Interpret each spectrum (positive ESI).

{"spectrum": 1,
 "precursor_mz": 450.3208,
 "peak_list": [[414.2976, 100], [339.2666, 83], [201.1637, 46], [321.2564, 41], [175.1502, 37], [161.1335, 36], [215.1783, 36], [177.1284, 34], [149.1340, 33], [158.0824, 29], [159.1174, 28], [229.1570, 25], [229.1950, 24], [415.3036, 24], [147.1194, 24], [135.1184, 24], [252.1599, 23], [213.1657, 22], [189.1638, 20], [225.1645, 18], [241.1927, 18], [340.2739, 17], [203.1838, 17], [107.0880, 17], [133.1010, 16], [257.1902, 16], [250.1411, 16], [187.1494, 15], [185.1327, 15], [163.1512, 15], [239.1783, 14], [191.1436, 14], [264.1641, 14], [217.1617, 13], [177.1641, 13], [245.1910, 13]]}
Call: Ion formula C26H44NO5+; adduct and structure open. Retention 7.4 min.

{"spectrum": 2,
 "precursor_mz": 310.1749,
 "peak_list": [[264.1702, 100, "C14H22N3O2+ loss of CH2O2"], [193.0963, 53], [165.1012, 32], [310.1753, 30, "precursor"], [194.1014, 19], [192.0777, 19, "C9H10N3O2+"], [211.1141, 17], [265.1729, 15], [167.1162, 8], [168.1136, 8, "C8H14N3O+"], [165.0717, 7], [215.0744, 7], [109.1019, 6, "C8H13+"], [137.1102, 6], [132.9876, 6], [166.1035, 6], [134.0640, 6], [183.1145, 6, "C9H15N2O2+"], [269.0479, 6], [219.8751, 5], [268.2966, 5], [162.0663, 5, "C8H8N3O+"], [249.1968, 5]]}
Call: Ion formula probably C15H24N3O4+. The call may need more than this one scan. (p = 0.69). Retention 8.4 min.

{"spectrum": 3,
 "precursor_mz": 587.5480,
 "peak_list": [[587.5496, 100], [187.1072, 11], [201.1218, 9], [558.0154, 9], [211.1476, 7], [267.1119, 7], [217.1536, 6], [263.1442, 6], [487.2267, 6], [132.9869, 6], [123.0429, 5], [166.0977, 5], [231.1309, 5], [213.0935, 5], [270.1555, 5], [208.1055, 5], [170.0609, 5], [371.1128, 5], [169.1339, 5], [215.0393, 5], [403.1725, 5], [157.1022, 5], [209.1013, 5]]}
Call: Ion formula probably C36H72N2NaO2+. This ion alone may not settle the call. Retention 8.9 min.

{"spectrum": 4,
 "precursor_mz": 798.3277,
 "peak_list": [[798.3279, 100, "precursor"], [459.1812, 35], [574.2144, 19], [528.2169, 11], [229.1545, 9], [460.1855, 8], [230.1145, 6], [575.2079, 5], [711.2951, 5, "C32H44N6NaO11+ loss of C3H5NO2"], [215.1411, 4], [556.1888, 4], [203.1049, 4], [136.0809, 4], [212.1008, 4], [557.2002, 4], [780.3431, 4], [461.1888, 3], [433.1552, 3], [362.1274, 3], [754.3365, 3, "C34H49N7NaO11+ loss of CO2"], [441.1685, 3], [568.2474, 3], [372.1617, 3], [429.2268, 3], [487.1865, 3], [244.1243, 2, "C5H18N5O6+"], [712.2889, 2], [596.2296, 2], [754.3019, 2], [512.2186, 2], [388.1465, 2], [183.1494, 2, "C10H19N2O+"], [437.1851, 2], [350.1598, 2], [453.2278, 2], [171.1110, 2, "C6H16N2NaO2+"]]}
Call: Ion C35H49N7NaO13+, likely [M+Na]+ of C35H49N7O13; structure open. This ion alone may not settle the call. (p = 0.82). Retention 7.8 min.

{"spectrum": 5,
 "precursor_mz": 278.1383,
 "peak_list": [[149.0239, 100, "C8H5O3+"], [120.0825, 61], [166.0851, 13], [150.0305, 13], [103.0590, 10], [121.0815, 8], [203.0843, 4]]}
Call: Ion formula probably C15H20NO4+. This scan alone may not settle the call. (p = 0.86). Retention 8.7 min.

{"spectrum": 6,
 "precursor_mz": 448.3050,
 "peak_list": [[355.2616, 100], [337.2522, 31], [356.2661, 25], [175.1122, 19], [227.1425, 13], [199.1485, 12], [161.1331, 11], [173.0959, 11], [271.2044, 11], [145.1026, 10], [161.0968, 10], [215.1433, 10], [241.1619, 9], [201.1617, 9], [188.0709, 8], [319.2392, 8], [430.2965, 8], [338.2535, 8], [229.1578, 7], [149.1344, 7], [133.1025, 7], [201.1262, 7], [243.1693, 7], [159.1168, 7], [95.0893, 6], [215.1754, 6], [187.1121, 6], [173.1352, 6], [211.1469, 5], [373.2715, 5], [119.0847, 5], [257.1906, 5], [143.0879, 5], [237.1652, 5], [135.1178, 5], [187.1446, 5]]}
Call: Ion formula C26H42NO5+; adduct and structure open. Retention 7.7 min.

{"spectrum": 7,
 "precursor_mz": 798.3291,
 "peak_list": [[798.3267, 100, "precursor"], [459.1860, 25], [574.2126, 14], [460.1879, 7], [556.2064, 7], [441.1742, 5], [215.1421, 5, "C13H20NaO+"], [245.1254, 5], [711.3109, 4], [229.1518, 4], [575.2261, 3], [203.0975, 3], [528.1990, 3], [557.2017, 3], [596.2219, 3], [244.1289, 3], [485.1603, 3], [754.3458, 3, "C34H49N7NaO11+ loss of CO2"], [560.2537, 2], [781.3419, 2], [433.1588, 2], [796.4177, 2], [463.2762, 2], [300.1570, 2], [212.1058, 2, "C12H15NNaO+"], [576.2174, 2], [195.1123, 2], [199.1070, 2], [217.1279, 2, "C6H18N4NaO3+"], [736.3265, 2], [796.3119, 2], [388.1442, 2], [422.1995, 2], [780.3027, 2], [601.2682, 2], [230.1157, 2]]}
Call: Ion C35H49N7NaO13+, likely [M+Na]+ of C35H49N7O13; structure open. This ion alone may not settle the call. (p = 0.84). Retention 7.8 min.

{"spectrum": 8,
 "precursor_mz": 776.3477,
 "peak_list": [[203.1024, 100, "C8H15N2O4+"], [411.1859, 54], [383.1945, 24], [136.0770, 21, "C8H10NO+"], [340.1482, 16, "C10H22N5O8+"], [225.1241, 15, "C11H17N2O3+"], [159.0759, 15], [412.1921, 13], [428.2082, 12], [229.1589, 11, "C16H21O+"], [197.1278, 10], [366.1740, 9], [204.1061, 9], [574.2523, 8], [245.1162, 7, "C11H13N6O+"], [187.0732, 7], [230.1582, 7], [365.1792, 7], [211.1436, 7], [244.1330, 7], [429.2144, 6], [226.1184, 6, "C10H16N3O3+"], [384.2000, 6], [231.1142, 5, "C13H15N2O2+"], [546.2609, 5], [437.1896, 5, "C16H29N4O10+"], [344.1817, 5], [189.0858, 5], [326.2054, 4, "C11H28N5O6+"], [195.1169, 4, "C15H15+"], [229.1165, 4, "C5H17N4O6+"], [319.1715, 4], [367.1644, 4]]}
Call: Ion C35H50N7O13+, likely [M+H]+ of C35H49N7O13; structure open. (p = 0.86). Retention 7.7 min.

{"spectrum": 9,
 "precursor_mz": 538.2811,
 "peak_list": [[148.0059, 100, "C4H6NO3S+"], [484.2479, 50], [413.2651, 41, "C24H38NaO4+"], [502.2549, 41], [215.1407, 29, "C13H20NaO+"], [395.2542, 29], [318.1458, 23, "C16H23NaO5+•"], [411.2487, 19], [359.2380, 17], [520.2709, 16, "C26H43NNaO6S+ loss of H2O"], [414.2690, 15], [521.2810, 15, "C26H44NNaO6S+•"], [207.1122, 13], [396.2606, 12, "C22H38NO3S+"], [282.2785, 11, "C18H36NO+"], [412.2503, 10], [261.1270, 10], [518.2432, 9], [377.2450, 9], [213.0870, 9], [157.0958, 8], [227.0925, 8, "C11H15O5+"], [244.1300, 8, "C13H19NNaO2+"], [486.2560, 8, "C24H40NO7S+ loss of C2H5Na"], [521.2423, 8], [319.2312, 8, "C17H35O3S+"], [188.1405, 7, "C11H19NNa+"], [393.2327, 7, "C19H37O6S+"], [321.1152, 6, "C15H22NaO4S+"], [136.0794, 6, "C5H14NOS+"], [380.1228, 6], [284.2962, 6, "C18H38NO+"], [376.1758, 6], [427.2656, 6], [245.1172, 6], [197.0888, 6]]}
Call: [M+Na]+ of C26H45NO7S; a weak lead is Taurocholic acid, CC(CCC(=O)NCCS(=O)(=O)O)C1CCC2C3C(O)CC4CC(O)CCC4(C)C3CC(O)C12C or something close to it. (p = 0.56). Retention 8.0 min.
Ranked candidates for C26H45NO7S [M+Na]+: 7% CC(CCC(=O)NCCS(=O)(=O)O)C1CCC2C3CC(O)C4CC(O)CCC4(C)C3CC(O)C12C; 5% Taurocholic acid, CC(CCC(=O)NCCS(=O)(=O)O)C1CCC2C3C(O)CC4CC(O)CCC4(C)C3CC(O)C12C; 4% CC(CCC(=O)NCCS(=O)(=O)O)C1CCC2C3C(O)CC4CC(O)CCC4(C)C3(O)CCC12C; 3% CC(CCC(=O)NCCS(=O)(=O)O)C1CCC2C3C(O)CC4CC(O)CCC4(C)C3C(O)CC12C; 81% something else

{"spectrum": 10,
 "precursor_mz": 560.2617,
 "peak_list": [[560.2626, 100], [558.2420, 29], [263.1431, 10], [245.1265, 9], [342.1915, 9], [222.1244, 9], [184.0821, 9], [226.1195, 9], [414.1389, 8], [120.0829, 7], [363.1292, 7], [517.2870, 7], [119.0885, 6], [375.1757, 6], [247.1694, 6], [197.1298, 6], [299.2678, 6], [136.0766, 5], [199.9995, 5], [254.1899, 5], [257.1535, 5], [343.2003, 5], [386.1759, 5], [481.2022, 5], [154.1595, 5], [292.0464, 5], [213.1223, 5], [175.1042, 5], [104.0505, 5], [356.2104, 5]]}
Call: By mass alone: 154.1595 C10H20N+, 136.0766 C8H10NO+, 104.0505 C7H6N+. Often a marker: 136.0766 (tyrosine immonium); isomers are possible. Retention 8.4 min.

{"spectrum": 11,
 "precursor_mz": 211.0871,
 "peak_list": [[211.0883, 100, "precursor"], [193.0762, 100, "C13H9N2+ loss of H2O"], [169.0776, 67, "C11H9N2+ loss of C2H2O"], [167.0608, 42, "C11H7N2+ loss of C2H4O"], [194.0801, 18], [185.0728, 15, "C11H9N2O+ loss of C2H2"], [170.0816, 14], [114.0916, 12], [138.1255, 11], [154.0755, 10], [165.0715, 8], [168.0725, 7], [160.0968, 6], [183.0441, 5], [98.0417, 5], [149.0938, 5], [96.8909, 5], [167.9160, 5]]}
Call: Tentatively 1-acetyl beta carboline, CC(=O)c1nccc2c1[nH]c1ccccc12 (C13H10N2O, [M+H]+). This scan alone may not settle the call. (p = 0.68). Retention 7.3 min.
Ranked candidates for C13H10N2O [M+H]+: 68% 1-acetyl beta carboline, CC(=O)c1nccc2c1[nH]c1ccccc12; 4% 1-(3H-benzo[e]benzimidazol-2-yl)ethanone, CC(=O)c1nc2c(ccc3ccccc32)[nH]1; 28% something else

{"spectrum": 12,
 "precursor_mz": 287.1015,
 "peak_list": [[120.0811, 100, "C8H10N+"], [140.0348, 39, "C6H6NO3+"], [110.0737, 34], [241.0964, 28, "C14H13N2O2+ loss of CH2O2"], [223.1506, 25], [112.0409, 22], [121.0860, 18], [122.0255, 17], [103.0563, 16], [224.1576, 12], [251.1419, 9], [223.0878, 8, "C14H11N2O+ loss of CH2O2 + H2O"], [178.1330, 7], [141.0367, 7], [243.1122, 6, "C14H15N2O2+ loss of CO2"], [242.0808, 6, "C14H12NO3+ loss of CH3NO"], [155.0652, 6], [151.1122, 6], [206.1164, 5], [114.0416, 5], [130.0884, 5], [186.0984, 5]]}
Call: Ion C15H15N2O4+, likely [M+H]+ of C15H14N2O4; structure open. (p = 0.78). Retention 8.5 min.

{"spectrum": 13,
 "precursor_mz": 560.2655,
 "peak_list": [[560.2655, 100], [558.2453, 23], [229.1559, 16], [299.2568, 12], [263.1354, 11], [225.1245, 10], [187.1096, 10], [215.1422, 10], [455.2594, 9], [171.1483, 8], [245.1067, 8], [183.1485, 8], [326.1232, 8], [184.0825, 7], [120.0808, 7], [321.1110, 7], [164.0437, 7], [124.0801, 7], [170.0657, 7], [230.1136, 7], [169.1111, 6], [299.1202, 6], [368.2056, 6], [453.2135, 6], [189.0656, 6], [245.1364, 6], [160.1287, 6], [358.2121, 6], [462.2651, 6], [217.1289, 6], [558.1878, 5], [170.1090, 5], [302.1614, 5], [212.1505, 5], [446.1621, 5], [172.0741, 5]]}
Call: By mass alone: 120.0808 C8H10N+. Often a marker: 120.0808 (phenylalanine immonium); isomers are possible. Retention 8.2 min.

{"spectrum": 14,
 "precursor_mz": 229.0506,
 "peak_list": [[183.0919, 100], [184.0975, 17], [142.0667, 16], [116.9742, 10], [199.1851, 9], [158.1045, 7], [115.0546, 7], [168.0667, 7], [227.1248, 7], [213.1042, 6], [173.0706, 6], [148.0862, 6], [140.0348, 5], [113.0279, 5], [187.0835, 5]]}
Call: By mass alone: 168.0667 C8H10NO3+, 115.0546 C9H7+. Retention 8.8 min.

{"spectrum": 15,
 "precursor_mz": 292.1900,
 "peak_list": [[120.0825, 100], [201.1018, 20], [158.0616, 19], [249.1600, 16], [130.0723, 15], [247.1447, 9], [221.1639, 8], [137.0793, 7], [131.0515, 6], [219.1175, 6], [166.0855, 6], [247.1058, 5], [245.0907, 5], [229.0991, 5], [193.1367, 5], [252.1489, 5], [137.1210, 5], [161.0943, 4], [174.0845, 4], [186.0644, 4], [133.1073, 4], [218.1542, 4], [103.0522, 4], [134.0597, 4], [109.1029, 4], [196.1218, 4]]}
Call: Ion formula C17H26NO3+; adduct and structure open. This scan alone may not settle the call. Much of the strong signal is not assigned to this ion. Retention 8.5 min.

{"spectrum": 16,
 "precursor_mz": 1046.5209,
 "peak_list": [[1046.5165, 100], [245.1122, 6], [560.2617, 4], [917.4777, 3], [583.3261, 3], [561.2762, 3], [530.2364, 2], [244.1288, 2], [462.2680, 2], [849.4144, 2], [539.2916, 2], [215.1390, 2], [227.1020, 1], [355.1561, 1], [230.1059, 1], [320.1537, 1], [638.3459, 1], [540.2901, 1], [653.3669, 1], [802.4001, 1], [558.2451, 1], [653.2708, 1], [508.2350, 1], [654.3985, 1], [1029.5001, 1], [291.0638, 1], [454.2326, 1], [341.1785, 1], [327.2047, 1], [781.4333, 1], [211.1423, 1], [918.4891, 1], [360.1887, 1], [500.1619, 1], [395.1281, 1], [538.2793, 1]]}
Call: Neutral losses: NH3 to 1029.5001, C5H7NO3 to 917.4777. Retention 7.9 min.

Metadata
Source: Cutibacterium acnes
Acquired on: maXis
Preparation in this study: Supernatant adsorbed on XAD16 resin (4 h shaking), eluted with methanol, freeze-dried, resuspended; UPLC C18 (Kinetex 50x2.1 mm), maXis Q-TOF, ESI positive.
Sample: treatment: monoculture; strain: KPA171202; medium: BHI liquid medium; method: C18 reversed phase, ESI positive, maXis Q-TOF; setting: anaerobic culture; material: culture supernatant XAD16 extract
Title: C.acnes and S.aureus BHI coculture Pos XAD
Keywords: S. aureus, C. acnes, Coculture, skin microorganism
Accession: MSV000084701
